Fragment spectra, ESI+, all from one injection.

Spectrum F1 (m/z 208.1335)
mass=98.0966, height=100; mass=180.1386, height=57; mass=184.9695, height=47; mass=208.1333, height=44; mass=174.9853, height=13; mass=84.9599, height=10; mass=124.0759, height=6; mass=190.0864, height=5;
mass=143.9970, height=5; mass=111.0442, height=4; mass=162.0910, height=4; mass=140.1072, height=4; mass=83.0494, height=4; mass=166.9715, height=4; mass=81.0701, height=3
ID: Small ions: 98.0966 C6H12N+. Retention time: 261 s.

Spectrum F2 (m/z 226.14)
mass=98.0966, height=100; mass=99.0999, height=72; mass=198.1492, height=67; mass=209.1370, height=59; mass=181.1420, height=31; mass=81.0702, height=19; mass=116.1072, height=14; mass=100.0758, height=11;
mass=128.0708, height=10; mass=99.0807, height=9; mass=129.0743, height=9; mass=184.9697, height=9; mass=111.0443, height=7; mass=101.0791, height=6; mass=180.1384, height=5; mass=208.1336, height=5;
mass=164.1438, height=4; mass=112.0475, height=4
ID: Small ions: 98.0966 C6H12N+. Retention time: 261 s.

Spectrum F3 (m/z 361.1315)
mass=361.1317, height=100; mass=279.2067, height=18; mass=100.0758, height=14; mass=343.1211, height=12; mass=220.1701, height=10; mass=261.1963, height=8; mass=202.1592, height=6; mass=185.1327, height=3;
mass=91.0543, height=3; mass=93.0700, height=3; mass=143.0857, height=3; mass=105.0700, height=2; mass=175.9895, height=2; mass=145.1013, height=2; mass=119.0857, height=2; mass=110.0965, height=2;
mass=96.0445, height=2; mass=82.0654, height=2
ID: Small ions: 145.1013 C11H13+, 143.0857 C11H11+, 119.0857 C9H11+, 110.0965 C7H12N+, 105.0700 C8H9+, 93.0700 C7H9+, 91.0543 C7H7+, 82.0654 C5H8N+. Possible markers: 91.0543 (benzyl or tropylium). Retention time: 263 s.

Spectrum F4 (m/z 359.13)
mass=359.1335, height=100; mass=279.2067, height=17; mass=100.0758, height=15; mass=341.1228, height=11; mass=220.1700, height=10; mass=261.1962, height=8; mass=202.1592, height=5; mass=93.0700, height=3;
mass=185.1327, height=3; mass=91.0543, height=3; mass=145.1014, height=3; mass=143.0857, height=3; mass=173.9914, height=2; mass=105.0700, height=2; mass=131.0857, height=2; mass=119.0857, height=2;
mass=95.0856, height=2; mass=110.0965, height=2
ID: Small ions: 145.1014 C11H13+, 143.0857 C11H11+, 131.0857 C10H11+, 119.0857 C9H11+, 110.0965 C7H12N+, 105.0700 C8H9+, 95.0856 C7H11+, 93.0700 C7H9+, 91.0543 C7H7+. Possible markers: 91.0543 (benzyl or tropylium). Retention time: 264 s.

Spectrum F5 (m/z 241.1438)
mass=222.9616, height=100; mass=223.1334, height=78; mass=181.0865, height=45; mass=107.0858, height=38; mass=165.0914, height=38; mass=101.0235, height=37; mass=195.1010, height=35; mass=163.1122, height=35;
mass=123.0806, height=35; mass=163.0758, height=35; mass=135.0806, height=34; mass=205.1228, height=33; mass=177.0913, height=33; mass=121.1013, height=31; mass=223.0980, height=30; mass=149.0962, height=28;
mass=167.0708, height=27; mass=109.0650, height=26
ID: Small ions: 121.1013 C9H13+, 107.0858 C8H11+, 101.0235 C4H5O3+. Retention time: 267 s.

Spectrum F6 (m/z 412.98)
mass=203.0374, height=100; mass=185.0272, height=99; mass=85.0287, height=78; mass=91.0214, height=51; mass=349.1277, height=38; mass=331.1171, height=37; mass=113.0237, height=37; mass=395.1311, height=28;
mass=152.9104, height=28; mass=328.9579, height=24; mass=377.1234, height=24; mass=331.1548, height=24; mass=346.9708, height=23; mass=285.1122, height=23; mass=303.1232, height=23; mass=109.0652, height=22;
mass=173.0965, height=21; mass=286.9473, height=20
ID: Small ions: 113.0237 C5H5O3+, 109.0652 C7H9O+, 85.0287 C4H5O2+. Retention time: 267 s.

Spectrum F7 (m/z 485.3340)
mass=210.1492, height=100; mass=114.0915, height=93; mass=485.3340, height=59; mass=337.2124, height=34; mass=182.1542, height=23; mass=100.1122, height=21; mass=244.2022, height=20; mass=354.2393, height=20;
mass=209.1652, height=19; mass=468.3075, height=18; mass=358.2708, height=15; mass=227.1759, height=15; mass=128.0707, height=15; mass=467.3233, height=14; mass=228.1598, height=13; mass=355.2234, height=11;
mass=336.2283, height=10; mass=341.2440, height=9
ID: Small ions: 100.1122 C6H14N+. Retention time: 268 s.

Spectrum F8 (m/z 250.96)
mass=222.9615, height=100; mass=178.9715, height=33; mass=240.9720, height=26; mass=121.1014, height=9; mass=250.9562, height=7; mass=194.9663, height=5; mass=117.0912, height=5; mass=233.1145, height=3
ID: Likely inorganic or metal-containing ion. Retention time: 271 s.

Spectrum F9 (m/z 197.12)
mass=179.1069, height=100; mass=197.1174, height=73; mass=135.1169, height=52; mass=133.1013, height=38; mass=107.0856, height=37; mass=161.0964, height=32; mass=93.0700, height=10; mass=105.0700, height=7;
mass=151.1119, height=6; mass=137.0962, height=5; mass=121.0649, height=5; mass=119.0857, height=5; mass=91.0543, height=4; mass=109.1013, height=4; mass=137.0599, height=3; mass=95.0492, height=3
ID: Unassigned. Retention time: 271 s.

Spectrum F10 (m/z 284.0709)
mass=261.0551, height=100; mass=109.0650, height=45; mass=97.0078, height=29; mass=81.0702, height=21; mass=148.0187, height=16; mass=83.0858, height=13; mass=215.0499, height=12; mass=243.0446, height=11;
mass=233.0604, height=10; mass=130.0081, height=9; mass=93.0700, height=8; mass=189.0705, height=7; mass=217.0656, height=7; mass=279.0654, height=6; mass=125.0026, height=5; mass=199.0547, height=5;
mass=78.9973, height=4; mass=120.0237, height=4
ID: Small ions: 93.0700 C7H9+, 83.0858 C6H11+, 81.0702 C6H9+. Retention time: 271 s.

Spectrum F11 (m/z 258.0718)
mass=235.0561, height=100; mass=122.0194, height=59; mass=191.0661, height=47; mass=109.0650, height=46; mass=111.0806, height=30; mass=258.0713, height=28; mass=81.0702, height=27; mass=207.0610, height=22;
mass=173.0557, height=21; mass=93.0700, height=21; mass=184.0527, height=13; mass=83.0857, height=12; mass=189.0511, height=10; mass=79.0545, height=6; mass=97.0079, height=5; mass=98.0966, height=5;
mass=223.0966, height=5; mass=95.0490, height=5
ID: Small ions: 173.0557 C6H9N2O4+, 79.0545 C6H7+. Retention time: 271 s.

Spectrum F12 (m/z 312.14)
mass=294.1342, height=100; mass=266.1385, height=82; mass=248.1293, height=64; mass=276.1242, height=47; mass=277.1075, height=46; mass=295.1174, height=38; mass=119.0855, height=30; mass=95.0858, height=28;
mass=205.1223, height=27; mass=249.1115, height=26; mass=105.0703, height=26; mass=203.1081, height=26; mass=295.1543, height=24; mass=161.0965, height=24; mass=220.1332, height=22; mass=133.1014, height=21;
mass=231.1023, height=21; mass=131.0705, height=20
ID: Small ions: 133.1014 C10H13+, 119.0855 C9H11+, 105.0703 C8H9+, 95.0858 C7H11+. Retention time: 274 s.

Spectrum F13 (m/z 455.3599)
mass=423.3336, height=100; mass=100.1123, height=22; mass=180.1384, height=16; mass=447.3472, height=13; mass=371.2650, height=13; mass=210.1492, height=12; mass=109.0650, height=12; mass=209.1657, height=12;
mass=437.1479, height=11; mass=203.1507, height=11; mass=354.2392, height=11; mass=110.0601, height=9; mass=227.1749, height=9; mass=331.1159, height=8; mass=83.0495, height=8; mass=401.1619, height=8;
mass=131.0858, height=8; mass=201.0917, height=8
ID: Small ions: 131.0858 C10H11+, 100.1123 C6H14N+, 83.0495 C5H7O+. Retention time: 274 s.

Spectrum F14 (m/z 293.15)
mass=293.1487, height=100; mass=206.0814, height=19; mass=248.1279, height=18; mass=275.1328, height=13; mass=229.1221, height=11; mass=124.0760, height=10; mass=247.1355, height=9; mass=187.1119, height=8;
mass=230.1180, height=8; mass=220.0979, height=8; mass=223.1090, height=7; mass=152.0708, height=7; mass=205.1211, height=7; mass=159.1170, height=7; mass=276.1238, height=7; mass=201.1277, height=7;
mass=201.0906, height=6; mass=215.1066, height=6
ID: Small ions: 159.1170 C12H15+. Retention time: 275 s.

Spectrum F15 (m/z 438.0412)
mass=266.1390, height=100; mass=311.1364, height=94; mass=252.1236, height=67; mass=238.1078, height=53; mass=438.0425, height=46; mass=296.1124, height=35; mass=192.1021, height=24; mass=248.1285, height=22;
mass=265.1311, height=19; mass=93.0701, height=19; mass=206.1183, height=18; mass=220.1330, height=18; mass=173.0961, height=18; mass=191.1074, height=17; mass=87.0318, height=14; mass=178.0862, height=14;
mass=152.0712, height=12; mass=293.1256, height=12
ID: Small ions: 152.0712 C8H10NO2+, 93.0701 C7H9+. Retention time: 275 s.

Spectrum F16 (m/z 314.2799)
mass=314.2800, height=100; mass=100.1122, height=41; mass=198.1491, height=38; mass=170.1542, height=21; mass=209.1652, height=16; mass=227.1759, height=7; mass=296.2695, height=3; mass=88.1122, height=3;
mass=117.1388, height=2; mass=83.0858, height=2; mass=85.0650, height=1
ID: Small ions: 117.1388 C6H17N2+, 100.1122 C6H14N+, 88.1122 C5H14N+. Retention time: 276 s.

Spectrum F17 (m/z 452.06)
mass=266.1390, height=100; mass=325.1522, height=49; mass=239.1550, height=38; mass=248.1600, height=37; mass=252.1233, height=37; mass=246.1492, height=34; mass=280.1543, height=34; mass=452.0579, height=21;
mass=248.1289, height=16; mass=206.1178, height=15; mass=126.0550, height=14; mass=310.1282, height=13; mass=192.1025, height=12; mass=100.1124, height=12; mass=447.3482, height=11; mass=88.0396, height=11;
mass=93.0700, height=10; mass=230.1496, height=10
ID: Small ions: 100.1124 C6H14N+, 93.0700 C7H9+, 88.0396 C3H6NO2+. Retention time: 277 s.

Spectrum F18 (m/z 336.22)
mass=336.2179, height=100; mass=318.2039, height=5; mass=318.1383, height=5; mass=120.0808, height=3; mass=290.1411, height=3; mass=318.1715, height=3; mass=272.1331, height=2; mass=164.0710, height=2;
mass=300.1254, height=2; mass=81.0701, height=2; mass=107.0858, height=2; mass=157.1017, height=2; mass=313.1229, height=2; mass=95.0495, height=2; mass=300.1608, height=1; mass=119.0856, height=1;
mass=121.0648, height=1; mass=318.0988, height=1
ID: Small ions: 157.1017 C12H13+, 120.0808 C8H10N+, 119.0856 C9H11+, 107.0858 C8H11+, 95.0495 C6H7O+, 81.0701 C6H9+. Possible markers: 120.0808 (phenylalanine immonium). Retention time: 279 s.

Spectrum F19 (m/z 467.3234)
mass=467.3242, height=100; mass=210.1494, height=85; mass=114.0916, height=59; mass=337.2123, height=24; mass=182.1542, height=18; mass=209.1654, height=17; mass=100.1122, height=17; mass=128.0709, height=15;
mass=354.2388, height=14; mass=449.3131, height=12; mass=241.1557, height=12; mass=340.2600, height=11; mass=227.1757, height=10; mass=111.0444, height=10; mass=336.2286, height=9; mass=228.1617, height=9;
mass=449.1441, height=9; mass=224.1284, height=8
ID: Small ions: 111.0444 C6H7O2+, 100.1122 C6H14N+. Retention time: 280 s.

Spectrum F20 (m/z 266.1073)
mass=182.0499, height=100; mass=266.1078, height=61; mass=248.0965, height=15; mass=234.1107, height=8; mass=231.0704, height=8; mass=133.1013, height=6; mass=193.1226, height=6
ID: Small ions: 133.1013 C10H13+. Retention time: 281 s.

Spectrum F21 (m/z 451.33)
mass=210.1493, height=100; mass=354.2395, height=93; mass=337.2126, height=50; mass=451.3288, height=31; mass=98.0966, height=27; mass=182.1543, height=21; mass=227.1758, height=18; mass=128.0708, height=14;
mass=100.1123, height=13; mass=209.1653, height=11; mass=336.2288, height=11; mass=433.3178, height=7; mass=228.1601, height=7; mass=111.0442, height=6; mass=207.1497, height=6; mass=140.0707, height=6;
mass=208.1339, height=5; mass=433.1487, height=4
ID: Small ions: 100.1123 C6H14N+, 98.0966 C6H12N+. Retention time: 283 s.

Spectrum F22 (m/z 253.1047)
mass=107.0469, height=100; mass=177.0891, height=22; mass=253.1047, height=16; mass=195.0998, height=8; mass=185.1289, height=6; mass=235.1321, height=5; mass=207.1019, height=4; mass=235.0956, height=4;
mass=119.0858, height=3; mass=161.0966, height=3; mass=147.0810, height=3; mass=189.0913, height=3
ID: No annotation. Retention time: 283 s.

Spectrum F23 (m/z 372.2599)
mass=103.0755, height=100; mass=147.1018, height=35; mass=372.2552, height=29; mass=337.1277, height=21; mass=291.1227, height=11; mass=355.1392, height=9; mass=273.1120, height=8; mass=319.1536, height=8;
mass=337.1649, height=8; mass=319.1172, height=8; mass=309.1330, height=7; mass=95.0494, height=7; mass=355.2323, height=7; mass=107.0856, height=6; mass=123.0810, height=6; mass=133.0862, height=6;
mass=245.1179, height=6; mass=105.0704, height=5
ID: Small ions: 123.0810 C8H11O+, 107.0856 C8H11+, 105.0704 C8H9+. Retention time: 284 s.

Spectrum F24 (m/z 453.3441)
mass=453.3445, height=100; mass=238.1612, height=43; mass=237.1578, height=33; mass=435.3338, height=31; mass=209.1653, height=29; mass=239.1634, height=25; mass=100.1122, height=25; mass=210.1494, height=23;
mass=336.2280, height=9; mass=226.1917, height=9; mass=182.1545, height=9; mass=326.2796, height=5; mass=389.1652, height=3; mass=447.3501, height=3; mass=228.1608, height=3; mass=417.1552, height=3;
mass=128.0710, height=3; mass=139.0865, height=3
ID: Small ions: 128.0710 C6H10NO2+, 100.1122 C6H14N+. Retention time: 285 s.

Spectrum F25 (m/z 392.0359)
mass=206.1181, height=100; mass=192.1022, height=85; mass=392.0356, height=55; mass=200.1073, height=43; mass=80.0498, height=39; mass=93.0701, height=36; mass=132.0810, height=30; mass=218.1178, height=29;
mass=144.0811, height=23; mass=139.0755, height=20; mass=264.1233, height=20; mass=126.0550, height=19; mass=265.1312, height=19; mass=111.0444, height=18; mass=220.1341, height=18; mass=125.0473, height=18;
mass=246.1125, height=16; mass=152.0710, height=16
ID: Small ions: 152.0710 C8H10NO2+, 144.0811 C10H10N+, 132.0810 C9H10N+, 93.0701 C7H9+, 80.0498 C5H6N+. Retention time: 285 s.

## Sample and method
Study organism: Pseudonitzschia
MS platform: Q-Exactive
Material: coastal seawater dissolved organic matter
Setting: coastal seawater site
Extract: unfiltered
Study: Pseudonitzschia Metabolomes
Tags: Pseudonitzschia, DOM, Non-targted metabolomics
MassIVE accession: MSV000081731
